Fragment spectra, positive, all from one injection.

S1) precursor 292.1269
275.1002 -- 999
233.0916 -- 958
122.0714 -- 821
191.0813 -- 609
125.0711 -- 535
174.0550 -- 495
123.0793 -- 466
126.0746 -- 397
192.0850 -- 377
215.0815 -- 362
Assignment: Best ion formula, uncertain: C12H19N3NaO4+. Another ion of the same compound would help confirm this. (p = 0.83). tR 434 s.
Peak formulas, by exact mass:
122.0714 = C6H8N3+ loss of C6H11NaO4
123.0793 = C6H9N3+•
125.0711 = C6H9N2O+ loss of C6H10NNaO3
174.0550 = C10H8NO2+ loss of C2H11N2NaO2
191.0813 = C10H11N2O2+ loss of C2H8NNaO2
215.0815 = C12H11N2O2+ loss of H8NNaO2
233.0916 = C12H13N2O3+ loss of H6NNaO
275.1002 = C12H16N2NaO4+ loss of NH3

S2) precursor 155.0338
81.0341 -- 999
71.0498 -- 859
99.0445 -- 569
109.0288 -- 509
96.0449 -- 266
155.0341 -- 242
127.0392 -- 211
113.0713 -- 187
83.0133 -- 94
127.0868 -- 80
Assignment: Likely patulin, O=C1C=C2C(=CCOC2O)O1 or a close isomer (C7H6O4, [M+H]+). (p = 0.75). tR 372 s.
Peak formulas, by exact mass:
71.0498 = C4H7O+ loss of C3O3
81.0341 = C5H5O+ loss of C2H2O3
83.0133 = C4H3O2+ loss of C3H4O2
99.0445 = C5H7O2+ loss of C2O2
109.0288 = C6H5O2+ loss of CH2O2
127.0392 = C6H7O3+ loss of CO
155.0341 = precursor
Ranked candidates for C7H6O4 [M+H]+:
patulin, O=C1C=C2C(=CCOC2O)O1 0.49
neopatulin, O=C1C=C2COC(O)C=C2O1 0.06
other 0.45

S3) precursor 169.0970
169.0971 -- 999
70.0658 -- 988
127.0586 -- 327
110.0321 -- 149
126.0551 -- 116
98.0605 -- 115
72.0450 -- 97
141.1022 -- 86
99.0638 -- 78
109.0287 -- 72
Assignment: [M+H]+ of C8H12N2O2; best candidate, uncertain: Cyclo(-Ala-Pro), CC1N=C(O)C2CCCN2C1=O. Likely class: Carboxylic acids and derivatives. (p = 0.62). tR 297 s.
Peak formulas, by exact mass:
70.0658 = C4H8N+ loss of C4H5NO2
72.0450 = C3H6NO+ loss of C5H7NO
98.0605 = C5H8NO+ loss of C3H5NO
109.0287 = C6H5O2+ loss of C2H8N2
126.0551 = C6H8NO2+ loss of C2H5N
141.1022 = C7H13N2O+ loss of CO
169.0971 = precursor
Ranked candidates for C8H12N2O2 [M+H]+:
Cyclo(-Ala-Pro), CC1N=C(O)C2CCCN2C1=O 0.62
other 0.38

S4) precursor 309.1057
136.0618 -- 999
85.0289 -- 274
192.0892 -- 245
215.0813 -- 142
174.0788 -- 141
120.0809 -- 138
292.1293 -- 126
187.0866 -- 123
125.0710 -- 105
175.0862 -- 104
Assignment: Best ion formula, uncertain: C12H18N2NaO6+. Another ion of the same compound would help confirm this. (p = 0.88). tR 435 s.
Peak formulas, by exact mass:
85.0289 = C4H5O2+
120.0809 = C8H10N+ loss of C4H8NNaO6
125.0710 = C6H9N2O+ loss of C6H9NaO5
174.0788 = C10H10N2O+•
175.0862 = C10H11N2O+ loss of C2H7NaO5
187.0866 = C11H11N2O+ loss of CH7NaO5
192.0892 = C10H12N2O2+•
215.0813 = C12H11N2O2+ loss of H7NaO4

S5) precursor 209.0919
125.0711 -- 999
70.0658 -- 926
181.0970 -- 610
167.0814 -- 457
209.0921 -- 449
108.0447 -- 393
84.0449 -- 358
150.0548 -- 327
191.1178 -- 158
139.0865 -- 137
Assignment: C10H13N2O3+; most likely C10H12N2O3 as [M+H]+. No structure assigned. (p = 0.90). tR 431 s.
Peak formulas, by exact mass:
70.0658 = C4H8N+ loss of C6H5NO3
84.0449 = C4H6NO+ loss of C6H7NO2
108.0447 = C6H6NO+ loss of C4H7NO2
125.0711 = C6H9N2O+ loss of C4H4O2
139.0865 = C7H11N2O+ loss of C3H2O2
150.0548 = C8H8NO2+ loss of C2H5NO
167.0814 = C8H11N2O2+ loss of C2H2O
181.0970 = C9H13N2O2+ loss of CO
209.0921 = precursor

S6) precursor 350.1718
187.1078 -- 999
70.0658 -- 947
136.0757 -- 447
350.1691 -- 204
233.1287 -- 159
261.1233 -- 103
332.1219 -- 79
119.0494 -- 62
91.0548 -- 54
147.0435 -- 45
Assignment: [M+H]+ of C17H23N3O5; a weak lead is Tyr-Pro-Ala, CC(NC(=O)C1CCCN1C(=O)C(N)Cc1ccc(O)cc1)C(=O)O or something close to it. (p = 0.64). tR 408 s.
Peak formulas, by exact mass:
70.0658 = C4H8N+
91.0548 = C7H7+
119.0494 = C8H7O+
136.0757 = C8H10NO+
147.0435 = C9H7O2+
187.1078 = C8H15N2O3+ loss of C9H9NO2
233.1287 = C13H17N2O2+ loss of C4H7NO3
261.1233 = C14H17N2O3+ loss of C3H7NO2
350.1691 = precursor
Ranked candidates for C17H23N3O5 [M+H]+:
Tyr-Pro-Ala, CC(NC(=O)C1CCCN1C(=O)C(N)Cc1ccc(O)cc1)C(=O)O 0.64
other 0.36

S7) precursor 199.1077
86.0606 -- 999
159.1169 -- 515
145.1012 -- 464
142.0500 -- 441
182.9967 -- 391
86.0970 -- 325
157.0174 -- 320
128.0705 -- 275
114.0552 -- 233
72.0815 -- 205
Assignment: C9H15N2O3+; most likely C9H14N2O3 as [M+H]+. No structure assigned. (p = 0.82). tR 274 s.
Peak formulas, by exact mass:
72.0815 = C4H10N+ loss of C5H5NO3
86.0606 = C4H8NO+ loss of C5H7NO2
86.0970 = C5H12N+ loss of C4H3NO3
114.0552 = C5H8NO2+ loss of C4H7NO
128.0705 = C6H10NO2+ loss of C3H5NO
142.0500 = C6H8NO3+ loss of C3H7N

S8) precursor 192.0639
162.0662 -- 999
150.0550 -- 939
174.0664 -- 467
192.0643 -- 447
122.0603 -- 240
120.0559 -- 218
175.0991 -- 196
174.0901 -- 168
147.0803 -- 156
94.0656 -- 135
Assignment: Low-mass fragments fit 162.0662 C8H8N3O+, 122.0603 C7H8NO+, 120.0559 C6H6N3+, 94.0656 C6H8N+. tR 383 s.

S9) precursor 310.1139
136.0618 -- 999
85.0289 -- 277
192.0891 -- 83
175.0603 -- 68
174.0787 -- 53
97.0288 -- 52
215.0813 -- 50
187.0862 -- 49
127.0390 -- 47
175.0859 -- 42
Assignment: [M+H]+ of C12H15N5O5; a weak lead is CC(=O)OC1C(CO)OC(n2cnc3c(N)ncnc32)C1O or something close to it. Likely class: Purine nucleosides. (p = 0.51). tR 433 s.
Peak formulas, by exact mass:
85.0289 = C4H5O2+
97.0288 = C5H5O2+
127.0390 = C6H7O3+ loss of C6H9N5O2
136.0618 = C5H6N5+ loss of C7H10O5
175.0603 = C7H11O5+ loss of C5H5N5
175.0859 = C10H11N2O+ loss of C2H5N3O4
187.0862 = C11H11N2O+ loss of CH5N3O4
192.0891 = C8H10N5O+ loss of C4H6O4
Ranked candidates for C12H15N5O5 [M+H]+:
CC(=O)OC1C(O)C(CO)OC1n1cnc2c(N)ncnc21 0.24
CC(=O)OC1C(CO)OC(n2cnc3c(N)ncnc32)C1O 0.16
other 0.60

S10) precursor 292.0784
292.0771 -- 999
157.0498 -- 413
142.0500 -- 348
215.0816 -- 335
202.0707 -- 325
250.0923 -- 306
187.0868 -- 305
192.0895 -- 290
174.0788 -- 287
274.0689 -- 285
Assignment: Precursor loses H2O to 274.0689. Low-mass fragments fit 157.0498 C7H9O4+, 142.0500 C6H8NO3+. tR 259 s.

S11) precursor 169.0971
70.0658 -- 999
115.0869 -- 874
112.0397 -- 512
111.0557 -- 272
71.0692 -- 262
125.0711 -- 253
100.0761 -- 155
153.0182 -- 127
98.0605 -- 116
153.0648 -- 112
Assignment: C8H13N2O2+; most likely C8H12N2O2 as [M+H]+. No structure assigned. (p = 0.74). tR 319 s.
Peak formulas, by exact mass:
70.0658 = C4H8N+ loss of C4H5NO2
98.0605 = C5H8NO+ loss of C3H5NO
100.0761 = C5H10NO+ loss of C3H3NO
111.0557 = C5H7N2O+ loss of C3H6O
112.0397 = C5H6NO2+ loss of C3H7N
115.0869 = C5H11N2O+ loss of C3H2O
125.0711 = C6H9N2O+ loss of C2H4O
Ranked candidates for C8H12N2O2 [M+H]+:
Cyclo(-Ala-Pro), CC1N=C(O)C2CCCN2C1=O 0.08
N-prop-2-enoylpyrrolidine-2-carboxamide, C=CC(=O)NC(=O)C1CCCN1 0.07
other 0.85

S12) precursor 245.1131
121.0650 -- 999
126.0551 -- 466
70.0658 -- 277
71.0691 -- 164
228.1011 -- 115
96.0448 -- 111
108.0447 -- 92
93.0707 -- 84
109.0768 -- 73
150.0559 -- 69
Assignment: C10H17N2O5+; most likely C10H16N2O5 as [M+H]+. No structure assigned. This scan alone may not settle the call. (p = 0.78). tR 411 s.
Peak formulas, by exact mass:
70.0658 = C4H8N+ loss of C6H9NO5
93.0707 = C7H9+ loss of C3H8N2O5
96.0448 = C5H6NO+ loss of C5H11NO4
108.0447 = C6H6NO+ loss of C4H11NO4
109.0768 = C6H9N2+ loss of C4H8O5
121.0650 = C8H9O+ loss of C2H8N2O4
126.0551 = C6H8NO2+ loss of C4H9NO3
150.0559 = C8H8NO2+ loss of C2H9NO3

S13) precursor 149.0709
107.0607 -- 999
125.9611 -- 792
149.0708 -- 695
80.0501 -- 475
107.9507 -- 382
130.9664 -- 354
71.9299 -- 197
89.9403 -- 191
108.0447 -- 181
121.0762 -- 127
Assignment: C8H9N2O+; most likely C8H8N2O as [M+H]+. No structure assigned. tR 374 s.

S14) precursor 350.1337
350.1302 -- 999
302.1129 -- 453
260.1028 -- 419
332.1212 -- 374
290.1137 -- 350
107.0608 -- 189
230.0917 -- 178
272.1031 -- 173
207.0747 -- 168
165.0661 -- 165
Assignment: Precursor loses C2H4O2 to 290.1137. Low-mass fragments fit 107.0608 C6H7N2+. tR 281 s.

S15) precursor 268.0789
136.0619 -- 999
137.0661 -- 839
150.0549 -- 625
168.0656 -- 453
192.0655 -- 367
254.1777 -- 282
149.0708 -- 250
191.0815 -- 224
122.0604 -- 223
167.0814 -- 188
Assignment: Low-mass fragments fit 168.0656 C8H10NO3+, 149.0708 C8H9N2O+, 136.0619 C5H6N5+, 122.0604 C7H8NO+. Often a marker: 136.0619 (protonated adenine); isomers are possible. tR 298 s.

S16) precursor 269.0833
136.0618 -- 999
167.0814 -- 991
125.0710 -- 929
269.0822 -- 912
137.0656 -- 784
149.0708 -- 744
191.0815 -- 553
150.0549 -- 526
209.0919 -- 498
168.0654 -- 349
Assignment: Low-mass fragments fit 136.0618 C5H6N5+. Often a marker: 136.0618 (protonated adenine); isomers are possible. tR 395 s.

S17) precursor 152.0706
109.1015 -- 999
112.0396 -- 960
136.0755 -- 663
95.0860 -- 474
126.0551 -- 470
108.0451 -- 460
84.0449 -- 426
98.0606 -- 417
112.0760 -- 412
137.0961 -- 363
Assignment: The ion is C8H10NO2+. (p = 0.99). tR 365 s.
Peak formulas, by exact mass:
84.0449 = C4H6NO+ loss of C4H4O
98.0606 = C5H8NO+ loss of C3H2O
108.0451 = C6H6NO+ loss of C2H4O
112.0396 = C5H6NO2+ loss of C3H4
126.0551 = C6H8NO2+ loss of C2H2

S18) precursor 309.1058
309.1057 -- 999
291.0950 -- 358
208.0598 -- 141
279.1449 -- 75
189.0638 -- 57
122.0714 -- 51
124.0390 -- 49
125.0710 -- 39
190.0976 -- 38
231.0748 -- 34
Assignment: Precursor loses H2O to 291.0950. Low-mass fragments fit 125.0710 C6H9N2O+, 122.0714 C6H8N3+. tR 380 s.

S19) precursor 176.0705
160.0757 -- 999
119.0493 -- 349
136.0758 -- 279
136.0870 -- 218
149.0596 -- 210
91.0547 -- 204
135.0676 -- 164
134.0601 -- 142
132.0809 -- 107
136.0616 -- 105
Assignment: The ion is C10H10NO2+. This scan alone may not settle the call. (p = 0.98). tR 428 s.
Peak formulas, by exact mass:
91.0547 = C7H7+ loss of C3H3NO2
119.0493 = C8H7O+ loss of C2H3NO
132.0809 = C9H10N+ loss of CO2
134.0601 = C8H8NO+ loss of C2H2O
135.0676 = C8H9NO+•
149.0596 = C9H9O2+ loss of HCN

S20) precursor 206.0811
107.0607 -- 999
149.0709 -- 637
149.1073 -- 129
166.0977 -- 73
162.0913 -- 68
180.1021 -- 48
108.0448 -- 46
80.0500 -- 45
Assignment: The ion is C11H12NO3+. This scan alone may not settle the call. Much of the strong signal is not assigned to this ion. tR 296 s.

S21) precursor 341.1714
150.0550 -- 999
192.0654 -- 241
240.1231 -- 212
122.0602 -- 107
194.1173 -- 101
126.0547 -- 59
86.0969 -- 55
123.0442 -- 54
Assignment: Best ion formula, uncertain: C16H25N2O6+. (p = 0.65). tR 432 s.
Peak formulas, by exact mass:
86.0969 = C5H12N+
122.0602 = C7H8NO+
123.0442 = C7H7O2+
126.0547 = C6H8NO2+
150.0550 = C8H8NO2+ loss of C8H17NO4
192.0654 = C10H10NO3+ loss of C6H15NO3
194.1173 = C11H16NO2+ loss of C5H9NO4
240.1231 = C12H18NO4+ loss of C4H7NO2

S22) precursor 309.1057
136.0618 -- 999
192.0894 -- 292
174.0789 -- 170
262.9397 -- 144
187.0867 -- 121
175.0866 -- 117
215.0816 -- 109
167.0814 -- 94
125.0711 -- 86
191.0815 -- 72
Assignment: Best ion formula, uncertain: C12H18N2NaO6+. Another ion of the same compound would help confirm this. (p = 0.87). tR 285 s.
Peak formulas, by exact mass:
125.0711 = C6H9N2O+ loss of C6H9NaO5
167.0814 = C8H11N2O2+ loss of C4H7NaO4
174.0789 = C10H10N2O+•
175.0866 = C10H11N2O+ loss of C2H7NaO5
187.0867 = C11H11N2O+ loss of CH7NaO5
191.0815 = C10H11N2O2+ loss of C2H7NaO4
192.0894 = C10H12N2O2+•
215.0816 = C12H11N2O2+ loss of H7NaO4

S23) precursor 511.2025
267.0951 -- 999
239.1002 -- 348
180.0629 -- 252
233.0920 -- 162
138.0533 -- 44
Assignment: Best ion formula, uncertain: C20H32N4NaO10+. (p = 0.56). tR 388 s.
Peak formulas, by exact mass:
138.0533 = C5H9NNaO2+
180.0629 = C7H11NNaO3+
233.0920 = C12H13N2O3+
239.1002 = C9H16N2NaO4+
267.0951 = C10H16N2NaO5+

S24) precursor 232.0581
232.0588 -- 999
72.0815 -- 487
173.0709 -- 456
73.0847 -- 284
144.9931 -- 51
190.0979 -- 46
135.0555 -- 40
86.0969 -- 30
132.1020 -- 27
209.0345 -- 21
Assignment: Best ion formula, uncertain: C10H11NNaO4+. Another ion of the same compound would help confirm this. tR 393 s.

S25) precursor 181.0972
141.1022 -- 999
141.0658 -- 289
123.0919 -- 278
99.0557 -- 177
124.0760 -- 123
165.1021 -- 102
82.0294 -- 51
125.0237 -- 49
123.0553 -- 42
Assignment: Best ion formula, uncertain: C9H13N2O2+. (p = 0.80). tR 331 s.
Peak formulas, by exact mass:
82.0294 = C4H4NO+ loss of C5H9NO
99.0557 = C4H7N2O+ loss of C5H6O
123.0553 = C6H7N2O+ loss of C3H6O
123.0919 = C7H11N2+ loss of C2H2O2
124.0760 = C7H10NO+ loss of C2H3NO
141.0658 = C6H9N2O2+ loss of C3H4

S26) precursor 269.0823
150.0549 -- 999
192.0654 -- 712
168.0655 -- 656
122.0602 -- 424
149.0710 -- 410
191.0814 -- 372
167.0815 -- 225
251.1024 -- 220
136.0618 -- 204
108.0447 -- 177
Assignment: Likely calcium adduct ion: CaC13H15N3O+. (p = 0.52). tR 349 s.

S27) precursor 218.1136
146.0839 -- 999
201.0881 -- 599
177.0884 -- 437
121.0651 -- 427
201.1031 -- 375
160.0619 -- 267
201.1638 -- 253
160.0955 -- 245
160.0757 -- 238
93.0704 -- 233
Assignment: The ion is C8H16N3O4+. This scan alone may not settle the call. Much of the strong signal is not assigned to this ion. tR 277 s.

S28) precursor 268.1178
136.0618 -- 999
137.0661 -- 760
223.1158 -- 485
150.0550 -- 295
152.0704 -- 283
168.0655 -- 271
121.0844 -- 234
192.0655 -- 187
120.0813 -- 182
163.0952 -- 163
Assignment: Low-mass fragments fit 168.0655 C8H10NO3+, 152.0704 C8H10NO2+, 136.0618 C5H6N5+, 120.0813 C8H10N+. Often a marker: 136.0618 (protonated adenine), 120.0813 (phenylalanine immonium); isomers are possible. tR 280 s.

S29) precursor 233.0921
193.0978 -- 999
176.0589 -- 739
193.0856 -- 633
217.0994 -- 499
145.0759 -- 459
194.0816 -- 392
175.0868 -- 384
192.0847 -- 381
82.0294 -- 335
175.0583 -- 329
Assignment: Best ion formula, uncertain: C12H13N2O3+. (p = 0.63). tR 373 s.
Peak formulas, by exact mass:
82.0294 = C4H4NO+ loss of C8H9NO2
145.0759 = C9H9N2+ loss of C3H4O3
175.0868 = C10H11N2O+ loss of C2H2O2
176.0589 = C9H8N2O2+•
193.0856 = C11H13O3+ loss of CN2
194.0816 = C10H12NO3+ loss of C2HN

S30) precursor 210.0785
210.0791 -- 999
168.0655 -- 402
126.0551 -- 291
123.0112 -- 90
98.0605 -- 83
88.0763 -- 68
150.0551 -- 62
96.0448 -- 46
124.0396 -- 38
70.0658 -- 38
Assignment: Best ion formula, uncertain: C7H16NO4S+. This scan alone may not settle the call. (p = 0.75). tR 303 s.
Peak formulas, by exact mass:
70.0658 = C4H8N+ loss of C3H8O4S
88.0763 = C4H10NO+ loss of C3H6O3S
96.0448 = C5H6NO+ loss of C2H10O3S
98.0605 = C5H8NO+ loss of C2H8O3S
123.0112 = C3H7O3S+ loss of C4H9NO
124.0396 = C6H6NO2+ loss of CH10O2S
126.0551 = C6H8NO2+ loss of CH8O2S
210.0791 = precursor

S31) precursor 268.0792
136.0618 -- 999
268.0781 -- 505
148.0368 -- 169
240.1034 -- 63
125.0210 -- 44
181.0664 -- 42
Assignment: Best ion formula, uncertain: C10H15NNaO6+. Possibly formed in the source. tR 396 s.

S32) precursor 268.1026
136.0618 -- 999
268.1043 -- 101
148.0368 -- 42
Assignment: Best ion formula, uncertain: C9H18NO8+. Another ion of the same compound would help confirm this. tR 299 s.

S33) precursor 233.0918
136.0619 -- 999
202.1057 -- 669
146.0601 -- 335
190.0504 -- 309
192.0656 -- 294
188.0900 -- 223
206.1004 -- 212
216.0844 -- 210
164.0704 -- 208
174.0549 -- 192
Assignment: The ion is C12H13N2O3+. This scan alone may not settle the call. tR 315 s.

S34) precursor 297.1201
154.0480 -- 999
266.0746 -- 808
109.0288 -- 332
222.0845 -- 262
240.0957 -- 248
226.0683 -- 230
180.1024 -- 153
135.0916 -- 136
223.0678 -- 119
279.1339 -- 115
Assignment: Low-mass fragments fit 135.0916 C8H11N2+, 109.0288 C6H5O2+. tR 282 s.

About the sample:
MS platform: Q Exactive
Sample: extract: methanol; run type: medium control; medium: YMS
Title: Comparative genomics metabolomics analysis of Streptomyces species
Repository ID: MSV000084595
